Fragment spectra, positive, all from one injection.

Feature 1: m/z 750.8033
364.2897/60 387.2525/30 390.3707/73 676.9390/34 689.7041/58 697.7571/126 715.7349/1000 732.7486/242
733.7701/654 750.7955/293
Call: Ion formula probably C50H104NO2+. Some main peaks are unassigned, so the spectrum may be mixed. It comes off at 71.4 min.

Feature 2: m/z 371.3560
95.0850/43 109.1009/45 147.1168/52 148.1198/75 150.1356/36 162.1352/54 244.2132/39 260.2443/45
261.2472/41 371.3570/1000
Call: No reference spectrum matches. Formula: undetermined. Fragments with one fitting formula: 147.1168 C11H15+, 109.1009 C8H13+, 95.0850 C7H11+. It comes off at 73.3 min.

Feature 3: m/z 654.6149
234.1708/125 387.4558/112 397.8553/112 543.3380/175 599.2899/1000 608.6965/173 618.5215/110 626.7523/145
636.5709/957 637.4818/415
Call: Ion formula probably C44H80NO2+. This scan alone may not settle the call. It comes off at 73.7 min.

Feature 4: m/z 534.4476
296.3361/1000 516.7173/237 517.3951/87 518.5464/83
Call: Ion formula probably C33H60NO4+. This scan alone may not settle the call. It comes off at 74.3 min.

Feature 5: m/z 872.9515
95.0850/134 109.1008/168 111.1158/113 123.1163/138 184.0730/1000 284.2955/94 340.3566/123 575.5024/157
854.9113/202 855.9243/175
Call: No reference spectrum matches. Formula: undetermined. Losses from the precursor: NH3 to 855.9243. Fragments with one fitting formula: 123.1163 C9H15+, 111.1158 C8H15+, 109.1008 C8H13+, 95.0850 C7H11+. It comes off at 75.9 min.

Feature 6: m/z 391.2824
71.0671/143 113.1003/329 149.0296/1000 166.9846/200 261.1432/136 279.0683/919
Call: Ion formula probably C24H39O4+. Some main peaks are unassigned, so the spectrum may be mixed. It comes off at 76.2 min.

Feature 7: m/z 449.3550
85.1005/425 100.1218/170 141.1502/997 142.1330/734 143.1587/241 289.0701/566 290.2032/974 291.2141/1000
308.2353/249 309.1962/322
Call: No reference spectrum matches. Formula: undetermined. Fragments with one fitting formula: 142.1330 C7H16N3+, 85.1005 C6H13+. It comes off at 82.0 min.

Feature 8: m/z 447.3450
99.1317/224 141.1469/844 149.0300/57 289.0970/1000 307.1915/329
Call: Ion formula probably C28H47O4+. Some main peaks are unassigned, so the spectrum may be mixed. It comes off at 84.3 min.

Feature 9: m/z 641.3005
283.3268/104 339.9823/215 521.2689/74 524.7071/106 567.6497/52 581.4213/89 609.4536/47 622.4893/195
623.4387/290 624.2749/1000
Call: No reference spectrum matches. Formula candidates: C29H45N4O12+ (score 0.24, explains 29%). Losses from the precursor: NH3 to 624.2749. It comes off at 86.1 min.

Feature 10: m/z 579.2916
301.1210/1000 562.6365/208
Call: Ion formula probably C32H44NaO8+. This scan alone may not settle the call. It comes off at 86.3 min.
Annotated peaks: 301.1210 C21H17O2+

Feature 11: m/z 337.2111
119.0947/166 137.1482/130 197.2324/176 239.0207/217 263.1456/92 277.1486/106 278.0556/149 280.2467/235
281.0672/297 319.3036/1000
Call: Ion formula probably C18H29N2O4+. Some main peaks are unassigned, so the spectrum may be mixed. It comes off at 88.7 min.

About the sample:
Sample origin: Homo sapiens
Mass spectrometer: LTQ Orbitrap Velos
Study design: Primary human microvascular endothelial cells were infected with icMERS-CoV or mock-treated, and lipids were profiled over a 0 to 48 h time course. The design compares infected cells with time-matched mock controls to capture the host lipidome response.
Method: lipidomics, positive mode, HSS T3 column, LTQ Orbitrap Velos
Time: 12 h
Extract: MPLEx chloroform phase (lipids)
Treatment: mock infection
Material: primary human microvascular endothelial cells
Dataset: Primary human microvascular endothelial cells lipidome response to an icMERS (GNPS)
